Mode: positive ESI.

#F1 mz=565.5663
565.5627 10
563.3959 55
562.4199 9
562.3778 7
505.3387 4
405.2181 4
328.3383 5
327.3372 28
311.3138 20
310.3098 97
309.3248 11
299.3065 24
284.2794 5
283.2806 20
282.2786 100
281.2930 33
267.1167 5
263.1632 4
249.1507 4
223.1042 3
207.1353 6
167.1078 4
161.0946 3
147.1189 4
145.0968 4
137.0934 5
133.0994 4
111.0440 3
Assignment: Likely N-[2-(hexadecanoylamino)ethyl]octadecanamide, CCCCCCCCCCCCCCCCCC(=O)NCCNC(=O)CCCCCCCCCCCCCCC or a close isomer (C36H72N2O2, [M+H]+). Likely class: Fatty Acyls. A better scan would help confirm this. Estimated probability 0.73. Elutes at 9.4 min.
Annotated peaks: 565.5627 precursor; 327.3372 C20H43N2O+; 310.3098 C20H40NO+; 309.3248 C20H41N2+; 282.2786 C18H36NO+; 145.0968 C6H13N2O2+
Chance of each structure for C36H72N2O2 [M+H]+: N-[2-(hexadecanoylamino)ethyl]octadecanamide, CCCCCCCCCCCCCCCCCC(=O)NCCNC(=O)CCCCCCCCCCCCCCC 0.73; not listed 0.27

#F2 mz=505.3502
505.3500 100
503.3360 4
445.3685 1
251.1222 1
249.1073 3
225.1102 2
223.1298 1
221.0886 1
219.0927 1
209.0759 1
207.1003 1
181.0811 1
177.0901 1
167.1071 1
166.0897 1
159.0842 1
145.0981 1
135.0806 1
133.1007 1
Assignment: Ion formula probably C30H49O6+. Elutes at 9.4 min.

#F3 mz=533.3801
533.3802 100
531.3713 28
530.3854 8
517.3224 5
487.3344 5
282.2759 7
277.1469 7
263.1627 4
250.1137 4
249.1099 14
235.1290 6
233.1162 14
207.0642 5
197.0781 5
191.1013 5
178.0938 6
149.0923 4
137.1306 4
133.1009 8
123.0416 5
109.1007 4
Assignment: Ion formula probably C30H54NaO6+. A better scan would help confirm this. Elutes at 9.4 min.

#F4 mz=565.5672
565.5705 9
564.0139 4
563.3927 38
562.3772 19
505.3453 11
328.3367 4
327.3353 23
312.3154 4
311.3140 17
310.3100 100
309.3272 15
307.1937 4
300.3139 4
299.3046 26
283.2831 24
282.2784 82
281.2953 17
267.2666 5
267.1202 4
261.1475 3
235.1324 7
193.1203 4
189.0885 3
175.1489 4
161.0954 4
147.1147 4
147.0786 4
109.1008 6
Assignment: [M+H]+ of C36H72N2O2; a weak lead is N-[2-(hexadecanoylamino)ethyl]octadecanamide, CCCCCCCCCCCCCCCCCC(=O)NCCNC(=O)CCCCCCCCCCCCCCC or something close to it. A better scan would help confirm this. Estimated probability 0.65. Elutes at 9.5 min.
Annotated peaks: 565.5705 precursor; 327.3353 C20H43N2O+; 310.3100 C20H40NO+; 299.3046 C18H39N2O+; 282.2784 C18H36NO+; 281.2953 C18H37N2+; 267.2666 C18H35O+; 109.1008 C8H13+
Chance of each structure for C36H72N2O2 [M+H]+: N-[2-(hexadecanoylamino)ethyl]octadecanamide, CCCCCCCCCCCCCCCCCC(=O)NCCNC(=O)CCCCCCCCCCCCCCC 0.65; not listed 0.35

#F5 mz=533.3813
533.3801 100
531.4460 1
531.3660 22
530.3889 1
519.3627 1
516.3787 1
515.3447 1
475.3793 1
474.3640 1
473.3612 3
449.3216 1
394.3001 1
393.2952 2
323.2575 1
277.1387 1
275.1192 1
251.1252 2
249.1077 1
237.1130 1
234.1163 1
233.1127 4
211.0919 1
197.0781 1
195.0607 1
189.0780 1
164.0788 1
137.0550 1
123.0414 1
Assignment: Ion formula probably C30H54NaO6+. A better scan would help confirm this. Elutes at 9.6 min.

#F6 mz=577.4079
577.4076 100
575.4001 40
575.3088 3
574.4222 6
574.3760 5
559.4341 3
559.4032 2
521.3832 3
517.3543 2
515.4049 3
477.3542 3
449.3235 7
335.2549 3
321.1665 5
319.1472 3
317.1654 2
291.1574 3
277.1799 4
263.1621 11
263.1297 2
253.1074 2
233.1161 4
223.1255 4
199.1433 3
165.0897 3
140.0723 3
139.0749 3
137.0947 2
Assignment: Ion formula probably C34H57O7+. Elutes at 9.6 min.

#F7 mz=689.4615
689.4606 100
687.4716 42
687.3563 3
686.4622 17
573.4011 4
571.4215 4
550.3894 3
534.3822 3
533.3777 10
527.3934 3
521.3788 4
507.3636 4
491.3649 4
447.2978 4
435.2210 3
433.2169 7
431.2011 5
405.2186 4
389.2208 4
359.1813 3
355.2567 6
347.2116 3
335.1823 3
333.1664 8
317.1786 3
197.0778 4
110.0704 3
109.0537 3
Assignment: Low-mass fragments fit 110.0704 C5H8N3+. Elutes at 9.7 min.

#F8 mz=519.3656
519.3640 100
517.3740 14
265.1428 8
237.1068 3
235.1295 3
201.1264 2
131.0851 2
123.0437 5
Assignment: Low-mass fragments fit 131.0851 C10H11+, 123.0437 C7H7O2+. Elutes at 9.8 min.

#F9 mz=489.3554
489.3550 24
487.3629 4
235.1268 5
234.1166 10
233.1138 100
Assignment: Ion C28H50NaO5+, likely [M+Na]+ of C28H50O5; structure open. Estimated probability 0.87. Elutes at 9.8 min.
Annotated peaks: 489.3550 precursor; 233.1138 C12H18NaO3+

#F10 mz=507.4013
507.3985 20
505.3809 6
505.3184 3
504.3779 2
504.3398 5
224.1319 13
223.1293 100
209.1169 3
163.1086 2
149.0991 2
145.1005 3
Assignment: Ion C29H56NaO5+, likely [M+Na]+ of C29H56O5; structure open. Estimated probability 0.83. Elutes at 9.9 min.
Annotated peaks: 507.3985 precursor; 223.1293 C11H20NaO3+

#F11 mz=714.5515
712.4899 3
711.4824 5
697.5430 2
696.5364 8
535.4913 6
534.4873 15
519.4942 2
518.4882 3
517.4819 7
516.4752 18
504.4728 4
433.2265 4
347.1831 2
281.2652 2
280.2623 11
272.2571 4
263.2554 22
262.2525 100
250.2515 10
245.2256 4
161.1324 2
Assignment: Tentatively the lipid HexCer 34:2;O3 (C40H75NO9, [M+H]+). Estimated probability 0.52. Elutes at 9.9 min.
Annotated peaks: 696.5364 C40H74NO8+; 534.4873 C34H64NO3+; 517.4819 C31H65O5+; 516.4752 C34H62NO2+; 280.2623 C18H34NO+; 262.2525 C18H32N+; 250.2515 C17H32N+; 245.2256 C18H29+

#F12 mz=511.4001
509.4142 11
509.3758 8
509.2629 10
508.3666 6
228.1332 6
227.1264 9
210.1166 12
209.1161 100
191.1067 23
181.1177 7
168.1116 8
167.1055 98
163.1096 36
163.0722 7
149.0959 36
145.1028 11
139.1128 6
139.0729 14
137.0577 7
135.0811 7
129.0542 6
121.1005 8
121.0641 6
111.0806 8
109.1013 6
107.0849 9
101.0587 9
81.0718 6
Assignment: Low-mass fragments fit 149.0959 C10H13O+, 129.0542 C6H9O3+, 121.1005 C9H13+, 111.0806 C7H11O+, 109.1013 C8H13+, 107.0849 C8H11+. Elutes at 10.0 min.

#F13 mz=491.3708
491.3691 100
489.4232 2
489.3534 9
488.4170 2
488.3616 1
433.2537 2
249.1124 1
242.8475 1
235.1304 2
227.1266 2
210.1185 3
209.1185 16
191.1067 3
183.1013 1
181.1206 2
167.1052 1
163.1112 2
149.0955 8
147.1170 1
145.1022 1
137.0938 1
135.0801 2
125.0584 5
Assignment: Ion formula probably C30H51O5+. A better scan would help confirm this. Elutes at 10.0 min.

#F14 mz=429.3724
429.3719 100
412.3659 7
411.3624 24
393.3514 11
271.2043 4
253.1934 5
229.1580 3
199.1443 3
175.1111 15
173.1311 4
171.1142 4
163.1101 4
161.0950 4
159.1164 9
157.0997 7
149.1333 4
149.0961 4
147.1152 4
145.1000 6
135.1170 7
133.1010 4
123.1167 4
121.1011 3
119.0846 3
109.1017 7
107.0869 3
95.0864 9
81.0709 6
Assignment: Ion C29H49O2+, likely [M+H]+ of C29H48O2; structure open. Estimated probability 0.79. Elutes at 10.0 min.
Annotated peaks: 429.3719 precursor; 411.3624 C29H47O+; 393.3514 C29H45+; 271.2043 C19H27O+; 229.1580 C16H21O+; 175.1111 C12H15O+; 173.1311 C13H17+; 161.0950 C11H13O+; 159.1164 C12H15+; 157.0997 C12H13+; 149.0961 C10H13O+; 145.1000 C11H13+; 135.1170 C10H15+; 133.1010 C10H13+; 123.1167 C9H15+; 121.1011 C9H13+; 119.0846 C9H11+; 109.1017 C8H13+
Chance of each structure for C29H48O2 [M+H]+: CCC(CCC(C)C1CCC2C3C(=O)C=C4CC(O)CCC4(C)C3CCC12C)C(C)C 0.12; CCC(CCC(C)C1CCC2C3C(C=O)=C4CC(O)CCC4(C)C3CCC12C)C(C)C 0.08; Stigmastane-3,6-dione, CCC(CCC(C)C1CCC2C3CC(=O)C4CC(=O)CCC4(C)C3CCC12C)C(C)C 0.04; not listed 0.76

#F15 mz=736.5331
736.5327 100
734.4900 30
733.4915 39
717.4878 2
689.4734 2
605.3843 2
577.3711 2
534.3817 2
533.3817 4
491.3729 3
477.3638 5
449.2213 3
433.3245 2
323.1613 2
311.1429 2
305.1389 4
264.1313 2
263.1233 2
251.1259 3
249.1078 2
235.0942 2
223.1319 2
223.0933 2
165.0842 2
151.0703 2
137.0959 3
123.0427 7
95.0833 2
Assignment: Ion formula probably C40H75NNaO9+. This ion alone may not settle the call. Elutes at 10.0 min.

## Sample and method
Organism: Homo sapiens
MS platform: maXis
Study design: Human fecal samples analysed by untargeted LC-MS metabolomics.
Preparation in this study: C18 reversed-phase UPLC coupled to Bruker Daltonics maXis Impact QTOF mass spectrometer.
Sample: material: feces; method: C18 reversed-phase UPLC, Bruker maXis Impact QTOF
Title: ONR - Human- QTOF
